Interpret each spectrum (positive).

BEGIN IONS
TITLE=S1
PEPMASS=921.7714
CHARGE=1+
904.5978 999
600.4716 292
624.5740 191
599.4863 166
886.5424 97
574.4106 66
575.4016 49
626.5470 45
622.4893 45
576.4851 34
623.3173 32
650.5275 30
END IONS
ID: Tentative composition C59H102NO6+. The selected precursor is its M+1 isotope peak. Retention 22.4 min.

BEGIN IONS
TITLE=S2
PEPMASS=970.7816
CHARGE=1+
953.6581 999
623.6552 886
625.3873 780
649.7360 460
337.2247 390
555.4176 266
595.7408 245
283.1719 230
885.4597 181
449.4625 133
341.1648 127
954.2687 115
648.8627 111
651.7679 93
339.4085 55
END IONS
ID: Tentative composition C61H105NNaO6+. This ion alone may not settle the call. Retention 22.4 min.

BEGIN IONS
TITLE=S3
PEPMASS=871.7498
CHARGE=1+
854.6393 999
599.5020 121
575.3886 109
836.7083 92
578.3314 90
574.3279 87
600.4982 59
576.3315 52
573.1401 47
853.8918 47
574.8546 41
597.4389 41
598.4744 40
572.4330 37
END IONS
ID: Tentative composition C55H100NO6+. The selected precursor is its M+1 isotope peak. Retention 22.5 min.

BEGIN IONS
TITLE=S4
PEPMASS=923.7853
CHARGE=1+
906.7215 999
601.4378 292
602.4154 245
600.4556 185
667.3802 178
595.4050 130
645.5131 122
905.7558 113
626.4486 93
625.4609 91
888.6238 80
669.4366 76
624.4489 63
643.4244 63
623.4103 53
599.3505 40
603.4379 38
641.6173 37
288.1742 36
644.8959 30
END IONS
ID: Tentative composition C59H104NO6+. The selected precursor is its M+1 isotope peak. Retention 22.5 min.

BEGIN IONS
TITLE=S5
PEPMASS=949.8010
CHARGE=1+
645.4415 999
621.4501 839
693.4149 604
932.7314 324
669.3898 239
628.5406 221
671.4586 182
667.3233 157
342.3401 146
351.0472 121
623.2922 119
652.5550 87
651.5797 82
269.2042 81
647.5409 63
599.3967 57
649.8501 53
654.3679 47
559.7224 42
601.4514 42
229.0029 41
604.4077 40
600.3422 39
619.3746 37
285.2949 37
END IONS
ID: Tentative composition C61H106NO6+. The selected precursor is its M+1 isotope peak. Retention 22.6 min.

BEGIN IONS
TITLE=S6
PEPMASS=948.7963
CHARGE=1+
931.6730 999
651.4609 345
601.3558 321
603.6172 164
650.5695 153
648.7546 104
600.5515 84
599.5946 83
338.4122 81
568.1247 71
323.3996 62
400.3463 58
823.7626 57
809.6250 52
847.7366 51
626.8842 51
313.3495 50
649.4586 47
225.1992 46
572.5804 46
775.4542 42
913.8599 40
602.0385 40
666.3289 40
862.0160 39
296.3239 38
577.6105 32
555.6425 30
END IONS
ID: Tentative composition C61H106NO6+. This scan alone may not settle the call. Some main peaks are unassigned, so the spectrum may be mixed. Retention 22.7 min.

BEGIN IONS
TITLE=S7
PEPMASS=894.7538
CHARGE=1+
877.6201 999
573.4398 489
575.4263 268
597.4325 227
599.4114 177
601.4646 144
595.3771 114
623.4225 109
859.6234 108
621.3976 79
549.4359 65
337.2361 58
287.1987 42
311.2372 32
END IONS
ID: Tentative composition C57H100NO6+. Some main peaks are unassigned, so the spectrum may be mixed. Retention 22.7 min.

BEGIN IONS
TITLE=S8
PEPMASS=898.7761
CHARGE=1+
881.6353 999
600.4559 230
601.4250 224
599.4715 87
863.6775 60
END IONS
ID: Tentative composition C57H102NO6+. The selected precursor is its M+2 isotope peak. Retention 22.8 min.

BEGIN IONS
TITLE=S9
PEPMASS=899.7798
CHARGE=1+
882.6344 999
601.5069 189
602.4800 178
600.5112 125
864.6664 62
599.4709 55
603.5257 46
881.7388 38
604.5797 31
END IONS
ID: Tentative composition C57H104NO6+. The selected precursor is its M+1 isotope peak. Retention 23.1 min.

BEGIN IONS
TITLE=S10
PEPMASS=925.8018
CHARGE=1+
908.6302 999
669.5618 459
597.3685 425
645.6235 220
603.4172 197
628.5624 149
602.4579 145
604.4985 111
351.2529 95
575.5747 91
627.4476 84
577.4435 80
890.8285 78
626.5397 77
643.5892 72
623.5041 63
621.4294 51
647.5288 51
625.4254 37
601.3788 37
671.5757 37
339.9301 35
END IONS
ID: Tentative composition C59H106NO6+. The selected precursor is its M+1 isotope peak. Retention 23.3 min.

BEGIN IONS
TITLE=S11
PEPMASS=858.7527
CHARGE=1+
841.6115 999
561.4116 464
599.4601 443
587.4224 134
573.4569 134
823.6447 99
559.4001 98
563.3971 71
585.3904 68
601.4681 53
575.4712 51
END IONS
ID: Tentative composition C54H100NO6+. Some main peaks are unassigned, so the spectrum may be mixed. Retention 23.5 min.

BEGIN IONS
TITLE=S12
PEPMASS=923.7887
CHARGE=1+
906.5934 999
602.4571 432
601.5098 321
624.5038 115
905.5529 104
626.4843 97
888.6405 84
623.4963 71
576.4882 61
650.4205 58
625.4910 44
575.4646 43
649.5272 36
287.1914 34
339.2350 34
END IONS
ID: Tentative composition C59H104NO6+. The selected precursor is its M+1 isotope peak. Retention 23.5 min.

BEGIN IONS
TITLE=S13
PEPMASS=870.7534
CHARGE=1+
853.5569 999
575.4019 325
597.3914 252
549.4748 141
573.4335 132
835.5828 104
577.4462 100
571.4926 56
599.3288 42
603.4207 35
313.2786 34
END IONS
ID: Tentative composition C55H100NO6+. Some main peaks are unassigned, so the spectrum may be mixed. Retention 23.6 min.

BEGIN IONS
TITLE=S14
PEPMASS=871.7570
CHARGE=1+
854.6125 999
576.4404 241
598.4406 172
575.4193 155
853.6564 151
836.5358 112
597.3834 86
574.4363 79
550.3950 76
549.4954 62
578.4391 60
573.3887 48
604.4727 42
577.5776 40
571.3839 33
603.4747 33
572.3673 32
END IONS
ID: Tentative composition C55H100NO6+. The selected precursor is its M+1 isotope peak. Retention 23.6 min.

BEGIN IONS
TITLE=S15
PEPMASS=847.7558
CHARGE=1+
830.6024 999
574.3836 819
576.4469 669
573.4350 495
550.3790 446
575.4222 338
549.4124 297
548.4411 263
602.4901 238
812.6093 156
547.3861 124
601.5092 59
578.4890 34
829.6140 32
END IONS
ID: Tentative composition C53H100NO6+. The selected precursor is its M+1 isotope peak. Retention 23.6 min.

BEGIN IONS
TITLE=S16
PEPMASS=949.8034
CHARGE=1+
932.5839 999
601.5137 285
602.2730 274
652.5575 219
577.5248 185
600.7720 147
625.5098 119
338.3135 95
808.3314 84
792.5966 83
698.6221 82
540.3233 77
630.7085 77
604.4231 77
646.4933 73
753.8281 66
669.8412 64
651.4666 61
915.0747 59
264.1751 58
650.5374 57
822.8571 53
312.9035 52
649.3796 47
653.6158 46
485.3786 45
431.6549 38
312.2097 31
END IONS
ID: Tentative composition C61H106NO6+. The selected precursor is its M+1 isotope peak. Retention 23.7 min.

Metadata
Organism: Mus musculus
MS platform: LTQ-FT Thermo Scientific
Sample: treatment: fasted, normal chow diet; method: TG positive mode LC-MS, LTQ ion trap; genotype: wild type; material: hepatocyte lipid droplets
Data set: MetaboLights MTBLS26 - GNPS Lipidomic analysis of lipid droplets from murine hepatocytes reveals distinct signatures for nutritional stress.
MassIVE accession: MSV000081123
